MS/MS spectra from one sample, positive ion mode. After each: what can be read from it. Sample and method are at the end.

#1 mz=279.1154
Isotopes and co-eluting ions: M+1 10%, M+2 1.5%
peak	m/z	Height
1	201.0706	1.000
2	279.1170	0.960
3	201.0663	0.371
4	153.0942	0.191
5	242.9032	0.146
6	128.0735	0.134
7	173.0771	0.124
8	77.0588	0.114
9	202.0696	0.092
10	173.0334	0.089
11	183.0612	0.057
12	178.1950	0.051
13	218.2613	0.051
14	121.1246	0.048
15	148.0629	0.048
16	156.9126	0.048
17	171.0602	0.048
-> Neutral losses: C6H6 to 201.0663. No confident formula. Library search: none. Elutes at 502 s. Energy setting: 15.

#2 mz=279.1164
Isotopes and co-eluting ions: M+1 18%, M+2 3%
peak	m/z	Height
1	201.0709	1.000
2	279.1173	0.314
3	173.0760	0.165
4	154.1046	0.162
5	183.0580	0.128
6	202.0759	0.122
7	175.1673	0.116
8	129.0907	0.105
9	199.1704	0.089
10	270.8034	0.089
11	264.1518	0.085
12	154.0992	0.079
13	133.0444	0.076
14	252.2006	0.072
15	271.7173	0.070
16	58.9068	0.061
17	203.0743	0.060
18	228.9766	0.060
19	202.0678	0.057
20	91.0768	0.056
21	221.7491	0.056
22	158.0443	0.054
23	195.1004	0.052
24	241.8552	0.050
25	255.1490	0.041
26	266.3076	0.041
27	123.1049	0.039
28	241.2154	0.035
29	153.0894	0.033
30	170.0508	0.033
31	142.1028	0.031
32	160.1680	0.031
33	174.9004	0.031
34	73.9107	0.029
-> Neutral losses: C6H6 to 201.0709. No confident formula. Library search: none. Elutes at 601 s. Energy setting: 15.

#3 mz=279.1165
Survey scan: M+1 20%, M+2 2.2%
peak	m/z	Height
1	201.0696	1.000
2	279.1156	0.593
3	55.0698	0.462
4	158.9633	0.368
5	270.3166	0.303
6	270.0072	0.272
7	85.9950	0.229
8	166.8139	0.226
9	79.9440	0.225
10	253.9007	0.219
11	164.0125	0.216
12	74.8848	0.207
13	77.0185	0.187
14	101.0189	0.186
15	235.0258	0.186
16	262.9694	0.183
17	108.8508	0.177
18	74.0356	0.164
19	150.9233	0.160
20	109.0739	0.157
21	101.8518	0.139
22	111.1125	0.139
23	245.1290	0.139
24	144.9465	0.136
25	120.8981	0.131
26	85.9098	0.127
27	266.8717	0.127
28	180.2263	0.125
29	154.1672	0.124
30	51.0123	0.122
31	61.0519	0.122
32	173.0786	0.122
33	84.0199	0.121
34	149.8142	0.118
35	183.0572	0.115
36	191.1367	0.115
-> Neutral losses: H2S to 245.1290, C6H6 to 201.0696. No confident formula. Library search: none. Elutes at 547 s. Energy setting: 15.

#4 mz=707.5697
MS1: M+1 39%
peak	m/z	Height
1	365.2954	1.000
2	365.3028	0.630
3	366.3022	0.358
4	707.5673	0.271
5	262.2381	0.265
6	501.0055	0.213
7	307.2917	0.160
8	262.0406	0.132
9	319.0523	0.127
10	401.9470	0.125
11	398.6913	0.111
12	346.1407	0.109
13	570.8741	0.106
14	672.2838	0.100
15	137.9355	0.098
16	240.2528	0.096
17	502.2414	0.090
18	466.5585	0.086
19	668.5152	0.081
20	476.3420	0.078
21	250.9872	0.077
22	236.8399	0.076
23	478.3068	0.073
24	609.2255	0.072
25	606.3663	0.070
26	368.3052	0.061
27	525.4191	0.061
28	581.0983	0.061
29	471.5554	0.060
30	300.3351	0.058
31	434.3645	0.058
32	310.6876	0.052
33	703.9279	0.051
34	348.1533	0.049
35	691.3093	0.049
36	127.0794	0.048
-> Tentative formulas, best first: C38H80N2O7P+ 0.09. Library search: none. Elutes at 590 s. Energy setting: 15.

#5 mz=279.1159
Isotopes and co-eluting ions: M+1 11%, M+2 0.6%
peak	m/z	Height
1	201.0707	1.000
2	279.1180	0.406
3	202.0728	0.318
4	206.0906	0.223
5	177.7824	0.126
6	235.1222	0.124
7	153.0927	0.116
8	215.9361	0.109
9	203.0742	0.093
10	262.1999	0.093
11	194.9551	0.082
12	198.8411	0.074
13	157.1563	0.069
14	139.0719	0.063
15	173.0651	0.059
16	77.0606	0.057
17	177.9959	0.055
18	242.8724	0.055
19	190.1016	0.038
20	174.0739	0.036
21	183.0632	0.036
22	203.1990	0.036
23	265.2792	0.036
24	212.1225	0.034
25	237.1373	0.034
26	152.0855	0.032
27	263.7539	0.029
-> Neutral losses: C6H6 to 201.0707. No confident formula. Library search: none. Elutes at 581 s. Energy setting: 15.

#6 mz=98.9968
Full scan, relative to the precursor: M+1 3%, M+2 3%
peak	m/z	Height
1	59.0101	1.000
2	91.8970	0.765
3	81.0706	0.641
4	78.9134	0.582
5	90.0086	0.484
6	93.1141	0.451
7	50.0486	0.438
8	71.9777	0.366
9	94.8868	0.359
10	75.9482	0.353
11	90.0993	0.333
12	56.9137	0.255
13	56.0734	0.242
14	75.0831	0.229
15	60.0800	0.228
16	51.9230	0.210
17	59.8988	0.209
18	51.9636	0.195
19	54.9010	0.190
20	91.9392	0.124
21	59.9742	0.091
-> No confident formula. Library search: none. Elutes at 510 s. Energy setting: 15.

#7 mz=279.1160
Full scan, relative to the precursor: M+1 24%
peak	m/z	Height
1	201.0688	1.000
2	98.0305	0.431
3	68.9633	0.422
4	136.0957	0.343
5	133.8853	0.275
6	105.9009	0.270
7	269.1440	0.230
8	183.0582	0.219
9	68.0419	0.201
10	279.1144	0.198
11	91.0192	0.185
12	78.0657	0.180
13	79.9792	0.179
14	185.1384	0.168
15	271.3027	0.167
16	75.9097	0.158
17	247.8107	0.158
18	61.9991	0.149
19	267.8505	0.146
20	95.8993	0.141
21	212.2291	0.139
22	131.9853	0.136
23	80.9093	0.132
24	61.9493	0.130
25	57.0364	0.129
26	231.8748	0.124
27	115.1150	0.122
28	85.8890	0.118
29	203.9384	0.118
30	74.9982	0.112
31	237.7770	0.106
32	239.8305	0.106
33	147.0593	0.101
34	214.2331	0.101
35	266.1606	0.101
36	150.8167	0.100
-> Neutral losses: C6H6 to 201.0688. No confident formula. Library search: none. Elutes at 570 s. Energy setting: 15.

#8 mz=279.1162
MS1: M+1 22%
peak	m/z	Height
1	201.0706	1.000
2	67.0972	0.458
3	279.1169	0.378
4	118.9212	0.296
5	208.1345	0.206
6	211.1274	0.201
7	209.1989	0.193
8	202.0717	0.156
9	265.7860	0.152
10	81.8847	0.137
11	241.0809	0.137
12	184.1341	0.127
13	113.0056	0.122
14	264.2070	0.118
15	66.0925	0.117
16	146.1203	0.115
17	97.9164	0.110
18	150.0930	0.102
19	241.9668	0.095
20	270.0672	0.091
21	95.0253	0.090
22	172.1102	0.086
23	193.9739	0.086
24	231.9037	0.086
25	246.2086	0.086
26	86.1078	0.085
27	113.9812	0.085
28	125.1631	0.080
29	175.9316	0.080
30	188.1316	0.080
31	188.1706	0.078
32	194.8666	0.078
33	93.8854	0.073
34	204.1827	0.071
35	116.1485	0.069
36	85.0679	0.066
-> Neutral losses: C6H6 to 201.0706. No confident formula. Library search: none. Elutes at 523 s. Energy setting: 15.

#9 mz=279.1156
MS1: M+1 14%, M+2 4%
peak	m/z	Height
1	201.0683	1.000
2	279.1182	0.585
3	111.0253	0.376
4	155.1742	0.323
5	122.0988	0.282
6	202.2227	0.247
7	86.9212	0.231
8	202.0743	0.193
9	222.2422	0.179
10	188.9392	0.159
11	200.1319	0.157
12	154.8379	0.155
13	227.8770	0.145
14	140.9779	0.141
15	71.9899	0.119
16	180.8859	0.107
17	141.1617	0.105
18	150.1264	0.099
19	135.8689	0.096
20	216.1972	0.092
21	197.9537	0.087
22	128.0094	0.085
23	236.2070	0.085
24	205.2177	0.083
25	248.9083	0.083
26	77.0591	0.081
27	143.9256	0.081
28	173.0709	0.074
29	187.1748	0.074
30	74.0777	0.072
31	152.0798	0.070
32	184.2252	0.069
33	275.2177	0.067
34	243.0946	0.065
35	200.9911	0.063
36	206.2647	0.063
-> Neutral losses: C6H6 to 201.0683. No confident formula. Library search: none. Elutes at 490 s. Energy setting: 15.

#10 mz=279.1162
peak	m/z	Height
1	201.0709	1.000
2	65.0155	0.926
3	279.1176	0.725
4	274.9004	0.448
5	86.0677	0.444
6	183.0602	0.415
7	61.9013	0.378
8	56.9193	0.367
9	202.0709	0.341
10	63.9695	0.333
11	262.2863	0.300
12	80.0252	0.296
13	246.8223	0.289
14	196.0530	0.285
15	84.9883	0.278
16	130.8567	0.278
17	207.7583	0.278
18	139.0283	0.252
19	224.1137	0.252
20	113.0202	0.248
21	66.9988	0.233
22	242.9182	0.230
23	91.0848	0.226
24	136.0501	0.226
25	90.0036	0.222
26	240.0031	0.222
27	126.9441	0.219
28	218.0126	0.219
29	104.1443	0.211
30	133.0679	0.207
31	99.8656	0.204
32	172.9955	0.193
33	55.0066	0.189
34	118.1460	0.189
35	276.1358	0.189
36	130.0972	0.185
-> Neutral losses: C6H6 to 201.0709. No confident formula. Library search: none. Elutes at 591 s. Energy setting: 15.

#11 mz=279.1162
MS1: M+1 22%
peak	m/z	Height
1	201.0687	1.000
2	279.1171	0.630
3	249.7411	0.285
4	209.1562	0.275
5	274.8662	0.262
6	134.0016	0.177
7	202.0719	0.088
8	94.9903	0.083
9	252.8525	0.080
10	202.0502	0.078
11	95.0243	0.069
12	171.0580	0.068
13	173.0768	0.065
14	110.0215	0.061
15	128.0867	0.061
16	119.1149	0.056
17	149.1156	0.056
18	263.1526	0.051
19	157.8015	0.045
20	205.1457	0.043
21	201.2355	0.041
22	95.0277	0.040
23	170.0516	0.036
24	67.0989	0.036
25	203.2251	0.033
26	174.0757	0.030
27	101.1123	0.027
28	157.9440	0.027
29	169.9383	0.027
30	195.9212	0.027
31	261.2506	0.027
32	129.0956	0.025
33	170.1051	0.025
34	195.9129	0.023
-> Neutral losses: C6H6 to 201.0687. No confident formula. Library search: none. Elutes at 523 s. Energy setting: 15.

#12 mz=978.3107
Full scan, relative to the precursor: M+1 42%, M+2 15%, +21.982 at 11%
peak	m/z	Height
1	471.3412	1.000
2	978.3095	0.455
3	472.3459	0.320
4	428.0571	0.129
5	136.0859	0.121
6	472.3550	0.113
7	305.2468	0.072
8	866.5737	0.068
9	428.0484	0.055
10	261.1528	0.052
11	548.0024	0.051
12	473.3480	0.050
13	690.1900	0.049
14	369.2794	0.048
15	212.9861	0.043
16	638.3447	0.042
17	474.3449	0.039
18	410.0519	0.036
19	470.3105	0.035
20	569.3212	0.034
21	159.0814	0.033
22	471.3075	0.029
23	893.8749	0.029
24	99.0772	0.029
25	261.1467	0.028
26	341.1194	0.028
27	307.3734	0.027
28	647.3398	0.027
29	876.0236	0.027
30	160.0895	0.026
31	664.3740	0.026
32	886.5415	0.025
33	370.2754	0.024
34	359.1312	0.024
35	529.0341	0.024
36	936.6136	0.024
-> [M+H]+ of C35H62N7O17P3S; probably myristoylCoA, CCCCCCCCCCCCCC(=O)SCCNC(=O)CCNC(=O)C(O)C(C)(C)COP(=O)(O)OP(=O)(O)OCC1OC(n2cnc3c(N)ncnc32)C(O)C1OP(=O)(O)O or a near isomer. Class: Fatty Acyls. A better scan would help confirm this. Confidence 0.74. Elutes at 611 s. Energy setting: 15.
Possible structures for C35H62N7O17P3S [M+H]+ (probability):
- myristoylCoA, CCCCCCCCCCCCCC(=O)SCCNC(=O)CCNC(=O)C(O)C(C)(C)COP(=O)(O)OP(=O)(O)OCC1OC(n2cnc3c(N)ncnc32)C(O)C1OP(=O)(O)O, p=12%
- 12-methyltridecanoyl-CoA, CC(C)CCCCCCCCCCC(=O)SCCNC(=O)CCNC(=O)C(O)C(C)(C)COP(=O)(O)OP(=O)(O)OCC1OC(n2cnc3c(N)ncnc32)C(O)C1OP(=O)(O)O, p=3%
- CCCC(C)CCCCCCCCC(=O)SCCNC(=O)CCNC(=O)C(O)C(C)(C)COP(=O)(O)OP(=O)(O)OCC1OC(n2cnc3c(N)ncnc32)C(O)C1OP(=O)(O)O, p=3%
- CCCCCCCCCC(C)CCC(=O)SCCNC(=O)CCNC(=O)C(O)C(C)(C)COP(=O)(O)OP(=O)(O)OCC1OC(n2cnc3c(N)ncnc32)C(O)C1OP(=O)(O)O, p=3%
- CCCCCCC(C)CCCCCC(=O)SCCNC(=O)CCNC(=O)C(O)C(C)(C)COP(=O)(O)OP(=O)(O)OCC1OC(n2cnc3c(N)ncnc32)C(O)C1OP(=O)(O)O, p=3%
- other, p=76%
Peak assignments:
- 978.3095 C35H63N7O17P3S+ (precursor)
- 136.0859 C7H10N3+

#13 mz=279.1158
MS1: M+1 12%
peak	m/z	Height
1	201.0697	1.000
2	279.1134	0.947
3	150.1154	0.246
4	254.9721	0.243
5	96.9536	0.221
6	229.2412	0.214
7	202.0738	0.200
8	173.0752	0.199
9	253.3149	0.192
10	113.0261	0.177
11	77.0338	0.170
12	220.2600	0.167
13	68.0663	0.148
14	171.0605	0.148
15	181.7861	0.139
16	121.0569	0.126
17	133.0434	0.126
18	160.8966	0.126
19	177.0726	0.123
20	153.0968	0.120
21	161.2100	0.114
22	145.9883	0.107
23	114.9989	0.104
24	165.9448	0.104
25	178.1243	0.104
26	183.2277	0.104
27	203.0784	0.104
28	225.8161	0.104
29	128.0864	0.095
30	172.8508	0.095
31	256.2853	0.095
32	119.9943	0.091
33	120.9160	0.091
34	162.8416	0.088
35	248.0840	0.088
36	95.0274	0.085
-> Neutral losses: C6H6 to 201.0697. Tentative formulas, best first: C14H19N2O2S+ 0.10. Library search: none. Elutes at 612 s. Energy setting: 15.

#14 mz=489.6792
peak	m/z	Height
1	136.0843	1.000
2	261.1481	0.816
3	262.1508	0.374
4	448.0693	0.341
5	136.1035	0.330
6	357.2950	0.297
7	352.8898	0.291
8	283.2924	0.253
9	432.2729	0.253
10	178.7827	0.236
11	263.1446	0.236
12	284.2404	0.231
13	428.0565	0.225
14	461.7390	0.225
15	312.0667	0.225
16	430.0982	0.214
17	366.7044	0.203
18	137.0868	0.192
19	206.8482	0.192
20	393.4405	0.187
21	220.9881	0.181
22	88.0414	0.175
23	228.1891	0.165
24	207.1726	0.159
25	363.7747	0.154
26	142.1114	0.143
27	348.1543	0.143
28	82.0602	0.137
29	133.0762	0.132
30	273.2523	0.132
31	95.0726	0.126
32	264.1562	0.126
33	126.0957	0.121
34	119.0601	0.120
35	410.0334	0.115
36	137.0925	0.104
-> Likely multiply charged ion. This ion alone may not settle the call. Confidence 0.90. Elutes at 610 s. Energy setting: 15.

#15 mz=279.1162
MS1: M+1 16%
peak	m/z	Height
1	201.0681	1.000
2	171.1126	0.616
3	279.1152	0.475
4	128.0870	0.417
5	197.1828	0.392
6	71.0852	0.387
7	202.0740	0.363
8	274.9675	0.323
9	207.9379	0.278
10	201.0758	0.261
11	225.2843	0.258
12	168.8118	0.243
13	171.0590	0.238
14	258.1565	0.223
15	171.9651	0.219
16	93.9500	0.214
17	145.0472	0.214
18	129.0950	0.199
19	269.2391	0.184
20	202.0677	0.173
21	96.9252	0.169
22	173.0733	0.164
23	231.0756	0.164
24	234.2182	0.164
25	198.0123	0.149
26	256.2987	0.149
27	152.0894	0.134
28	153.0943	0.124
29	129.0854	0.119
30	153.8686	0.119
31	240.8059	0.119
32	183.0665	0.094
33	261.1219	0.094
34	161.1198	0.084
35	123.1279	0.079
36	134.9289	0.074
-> Neutral losses: C6H6 to 201.0681. No confident formula. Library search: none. Elutes at 467 s. Energy setting: 15.

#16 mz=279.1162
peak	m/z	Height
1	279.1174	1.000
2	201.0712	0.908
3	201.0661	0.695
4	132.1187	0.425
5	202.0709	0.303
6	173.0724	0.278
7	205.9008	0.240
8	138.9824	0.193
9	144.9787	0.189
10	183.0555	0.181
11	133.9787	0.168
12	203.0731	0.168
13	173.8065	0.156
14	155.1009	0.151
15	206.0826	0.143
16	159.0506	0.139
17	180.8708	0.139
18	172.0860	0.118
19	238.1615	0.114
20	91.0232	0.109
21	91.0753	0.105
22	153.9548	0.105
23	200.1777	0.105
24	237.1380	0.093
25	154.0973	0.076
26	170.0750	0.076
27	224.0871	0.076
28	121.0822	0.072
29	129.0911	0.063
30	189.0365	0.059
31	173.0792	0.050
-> Neutral losses: C6H6 to 201.0712. No confident formula. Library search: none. Elutes at 558 s. Energy setting: 15.

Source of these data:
Mass spectrometer: Waters SYNAPT G2-S
